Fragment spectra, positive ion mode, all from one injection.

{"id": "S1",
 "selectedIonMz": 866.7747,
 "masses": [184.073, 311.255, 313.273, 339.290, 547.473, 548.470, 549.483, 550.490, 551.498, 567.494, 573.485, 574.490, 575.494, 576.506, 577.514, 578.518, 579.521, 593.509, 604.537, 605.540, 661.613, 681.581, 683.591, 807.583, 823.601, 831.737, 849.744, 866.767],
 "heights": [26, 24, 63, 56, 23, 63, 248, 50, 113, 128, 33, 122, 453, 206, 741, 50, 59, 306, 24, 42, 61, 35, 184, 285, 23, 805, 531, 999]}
Tentative composition C53H104NO7+. This scan alone may not settle the call. It comes off at 9.2 min.

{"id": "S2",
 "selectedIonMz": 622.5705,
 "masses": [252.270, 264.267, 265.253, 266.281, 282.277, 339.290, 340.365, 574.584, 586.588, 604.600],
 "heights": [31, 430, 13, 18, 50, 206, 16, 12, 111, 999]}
Tentative composition C39H76NO4+. This scan alone may not settle the call. Much of the strong signal is not assigned to this ion. It comes off at 8.5 min.

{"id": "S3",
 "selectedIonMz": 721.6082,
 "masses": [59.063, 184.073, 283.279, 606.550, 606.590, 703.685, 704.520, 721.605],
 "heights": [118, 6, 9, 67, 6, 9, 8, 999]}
Tentative composition C43H81N2O6+. Another ion of the same compound would help confirm this. It comes off at 8.5 min.

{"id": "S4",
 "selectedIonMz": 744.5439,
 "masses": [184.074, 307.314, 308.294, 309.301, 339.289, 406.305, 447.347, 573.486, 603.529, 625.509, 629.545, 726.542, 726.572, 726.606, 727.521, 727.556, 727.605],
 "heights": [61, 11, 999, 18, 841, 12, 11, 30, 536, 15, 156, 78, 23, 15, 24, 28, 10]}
Losses from the precursor: C2H8NO4P to 603.529. It comes off at 8.6 min.

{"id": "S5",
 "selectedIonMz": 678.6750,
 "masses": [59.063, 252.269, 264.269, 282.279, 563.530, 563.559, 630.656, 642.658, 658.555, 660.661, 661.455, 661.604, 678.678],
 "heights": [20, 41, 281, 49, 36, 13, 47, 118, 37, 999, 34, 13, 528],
 "ion": ["", "C17H34N+", "C18H34N+", "C18H36NO+", "", "", "C43H84NO+", "C44H84NO+", "", "C44H86NO2+", "", "", "C44H88NO3+ (precursor)"]}
Tentatively the lipid Cer 44:1;O2 (C44H87NO3, [M+H]+). Estimated probability 0.66. It comes off at 8.8 min.

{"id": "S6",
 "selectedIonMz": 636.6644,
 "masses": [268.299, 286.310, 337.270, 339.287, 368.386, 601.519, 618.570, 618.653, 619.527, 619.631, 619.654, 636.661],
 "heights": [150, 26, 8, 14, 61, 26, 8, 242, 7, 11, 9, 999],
 "ion": ["C18H38N+", "C18H40NO+", "", "", "C24H50NO+", "", "", "C42H84NO+", "", "", "", "C42H86NO2+ (precursor)"]}
[M+H]+ of C42H85NO2; a weak lead is N-[(2S,3R)-3-hydroxyoctadecan-2-yl]tetracosanamide, CCCCCCCCCCCCCCCCCCCCCCCC(=O)NC(C)C(O)CCCCCCCCCCCCCCC or something close to it. Estimated probability 0.53. It comes off at 9.4 min.
Ranked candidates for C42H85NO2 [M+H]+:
  53% N-[(2S,3R)-3-hydroxyoctadecan-2-yl]tetracosanamide, CCCCCCCCCCCCCCCCCCCCCCCC(=O)NC(C)C(O)CCCCCCCCCCCCCCC
  5% N-(1-hydroxyoctadecan-2-yl)tetracosanamide, CCCCCCCCCCCCCCCCCCCCCCCC(=O)NC(CO)CCCCCCCCCCCCCCCC
  42% not listed

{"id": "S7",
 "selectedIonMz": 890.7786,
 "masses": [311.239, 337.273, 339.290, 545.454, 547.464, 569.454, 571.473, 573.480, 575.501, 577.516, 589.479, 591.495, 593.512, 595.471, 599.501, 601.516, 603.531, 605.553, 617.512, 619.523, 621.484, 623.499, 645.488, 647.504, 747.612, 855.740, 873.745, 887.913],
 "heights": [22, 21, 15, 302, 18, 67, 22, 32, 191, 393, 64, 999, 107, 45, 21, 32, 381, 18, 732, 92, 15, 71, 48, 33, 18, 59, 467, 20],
 "ion": ["", "", "", "C35H61O4+", "", "", "", "", "C37H67O4+", "C37H69O4+", "C37H65O5+", "C37H67O5+", "C37H69O5+", "", "", "", "C39H71O4+", "", "C39H69O5+", "", "", "", "", "", "", "C55H99O6+", "", ""]}
Tentative composition C55H104NO7+. It comes off at 9.6 min.

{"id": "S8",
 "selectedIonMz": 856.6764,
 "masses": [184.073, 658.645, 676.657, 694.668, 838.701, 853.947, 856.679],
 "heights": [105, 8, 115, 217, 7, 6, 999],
 "ion": ["C5H15NO4P+", "", "C44H86NO3+", "C44H88NO4+", "", "", "C49H95NO8P+ (precursor)"]}
C49H95NO8P+; most likely C49H94NO8P as [M+H]+. No structure assigned. Estimated probability 0.73. It comes off at 8.4 min.

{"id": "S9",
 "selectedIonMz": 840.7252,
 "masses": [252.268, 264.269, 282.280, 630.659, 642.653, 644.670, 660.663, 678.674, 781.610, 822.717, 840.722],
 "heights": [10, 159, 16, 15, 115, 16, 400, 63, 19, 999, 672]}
Losses from the precursor: H2O to 822.717, C6H12O6 to 660.663. It comes off at 8.9 min.

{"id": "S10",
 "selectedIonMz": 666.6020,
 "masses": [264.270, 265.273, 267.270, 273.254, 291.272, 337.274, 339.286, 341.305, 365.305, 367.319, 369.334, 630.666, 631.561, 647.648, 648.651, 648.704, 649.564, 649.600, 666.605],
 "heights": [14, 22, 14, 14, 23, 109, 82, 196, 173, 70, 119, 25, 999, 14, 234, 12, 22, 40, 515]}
Ion formula C41H80NO5+; adduct and structure open. This scan alone may not settle the call. It comes off at 8.6 min.

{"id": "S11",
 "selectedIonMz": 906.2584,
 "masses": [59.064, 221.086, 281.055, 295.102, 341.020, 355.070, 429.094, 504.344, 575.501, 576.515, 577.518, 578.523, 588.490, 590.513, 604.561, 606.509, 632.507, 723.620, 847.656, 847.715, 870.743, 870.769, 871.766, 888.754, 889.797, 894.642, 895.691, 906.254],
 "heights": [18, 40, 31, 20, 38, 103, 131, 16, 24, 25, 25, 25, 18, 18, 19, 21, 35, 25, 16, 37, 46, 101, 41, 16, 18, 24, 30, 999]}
Reads as siloxane background ion. This scan alone may not settle the call. Estimated probability 0.93. It comes off at 9.4 min.

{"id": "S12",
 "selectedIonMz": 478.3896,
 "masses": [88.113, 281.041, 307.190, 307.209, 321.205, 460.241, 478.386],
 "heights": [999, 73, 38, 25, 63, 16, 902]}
Tentative composition C29H52NO4+. This scan alone may not settle the call. It comes off at 9.0 min.

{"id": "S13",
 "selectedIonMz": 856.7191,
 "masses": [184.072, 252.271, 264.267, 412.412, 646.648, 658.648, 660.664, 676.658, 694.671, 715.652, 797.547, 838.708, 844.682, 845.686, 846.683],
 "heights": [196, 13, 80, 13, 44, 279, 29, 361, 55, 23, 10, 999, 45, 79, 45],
 "ion": ["C9H12O4+•", "", "C18H34N+", "", "C43H84NO2+", "C44H84NO2+", "", "C44H86NO3+", "C44H88NO4+", "", "", "C50H96NO8+", "", "", ""]}
Tentatively the lipid HexCer 44:1;O3 (C50H97NO9, [M+H]+). Estimated probability 0.50. It comes off at 8.7 min.

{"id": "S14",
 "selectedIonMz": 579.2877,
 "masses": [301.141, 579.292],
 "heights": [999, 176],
 "ion": ["C16H22NaO4+", "C32H44NaO8+ (precursor)"]}
Tentative composition C32H44NaO8+. This scan alone may not settle the call. Estimated probability 0.88. It comes off at 9.6 min.

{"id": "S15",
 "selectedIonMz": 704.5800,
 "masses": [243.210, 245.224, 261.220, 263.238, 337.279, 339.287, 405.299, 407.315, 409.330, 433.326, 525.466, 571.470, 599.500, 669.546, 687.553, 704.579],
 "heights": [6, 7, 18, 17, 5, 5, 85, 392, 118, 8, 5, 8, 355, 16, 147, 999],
 "ion": ["", "", "C18H29O+", "C18H31O+", "", "", "C25H41O4+", "C25H43O4+", "C25H45O4+", "", "", "", "C39H67O4+", "C43H73O5+", "C43H75O6+", "C43H78NO6+ (precursor)"]}
C43H78NO6+; most likely C43H74O6 as [M+NH4]+. No structure assigned. Likely class: Glycerolipids. Estimated probability 0.98. It comes off at 8.3 min.

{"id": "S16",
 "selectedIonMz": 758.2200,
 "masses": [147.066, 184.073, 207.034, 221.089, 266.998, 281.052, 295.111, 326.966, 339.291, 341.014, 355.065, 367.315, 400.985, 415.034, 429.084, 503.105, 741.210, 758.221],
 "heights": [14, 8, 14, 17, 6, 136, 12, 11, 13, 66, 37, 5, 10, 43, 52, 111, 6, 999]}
Reads as siloxane background ion. Estimated probability 0.95. It comes off at 8.6 min.

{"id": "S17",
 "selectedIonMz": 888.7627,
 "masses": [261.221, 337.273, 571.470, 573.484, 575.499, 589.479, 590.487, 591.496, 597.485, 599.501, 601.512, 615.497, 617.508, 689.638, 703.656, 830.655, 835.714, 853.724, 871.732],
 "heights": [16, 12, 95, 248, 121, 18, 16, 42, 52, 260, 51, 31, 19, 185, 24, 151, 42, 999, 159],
 "ion": ["", "", "C37H63O4+", "C37H65O4+", "", "", "", "C37H67O5+", "", "C39H67O4+", "", "", "", "", "", "", "C55H95O5+", "C55H97O6+", ""]}
C55H102NO7+; most likely C55H98O7 as [M+NH4]+. No structure assigned. Likely class: Glycerolipids. Estimated probability 0.90. It comes off at 9.0 min.

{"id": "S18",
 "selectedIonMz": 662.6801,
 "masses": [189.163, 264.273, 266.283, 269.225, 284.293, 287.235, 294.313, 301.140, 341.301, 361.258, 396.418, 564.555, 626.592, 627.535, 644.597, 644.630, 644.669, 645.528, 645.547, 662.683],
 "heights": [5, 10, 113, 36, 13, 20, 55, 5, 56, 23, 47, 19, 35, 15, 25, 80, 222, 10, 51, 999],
 "ion": ["", "", "C18H36N+", "", "C18H38NO+", "", "", "", "", "", "C26H54NO+", "", "", "", "", "", "C44H86NO+", "", "", "C44H88NO2+ (precursor)"]}
Tentative composition C44H88NO2+. Estimated probability 0.77. It comes off at 9.4 min.

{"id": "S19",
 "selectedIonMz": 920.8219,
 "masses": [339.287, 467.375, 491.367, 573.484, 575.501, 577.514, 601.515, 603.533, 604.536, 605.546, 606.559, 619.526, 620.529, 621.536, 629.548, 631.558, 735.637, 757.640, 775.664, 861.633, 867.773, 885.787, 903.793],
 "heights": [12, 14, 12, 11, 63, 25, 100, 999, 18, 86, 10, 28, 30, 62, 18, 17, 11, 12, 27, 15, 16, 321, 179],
 "ion": ["", "", "", "", "C37H67O4+", "", "", "C39H71O4+", "", "", "", "", "", "", "", "", "", "", "", "", "", "C57H105O6+", ""]}
Tentative composition C57H110NO7+. It comes off at 9.7 min.

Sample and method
Species: Mus musculus
Study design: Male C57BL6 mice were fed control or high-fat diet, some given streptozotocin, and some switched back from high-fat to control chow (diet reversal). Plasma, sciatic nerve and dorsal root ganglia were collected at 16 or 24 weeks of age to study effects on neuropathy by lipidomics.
Sample metadata: material: sciatic nerve; time: 16 weeks of age; strain: C57BL/6; treatment: high-fat diet
Project: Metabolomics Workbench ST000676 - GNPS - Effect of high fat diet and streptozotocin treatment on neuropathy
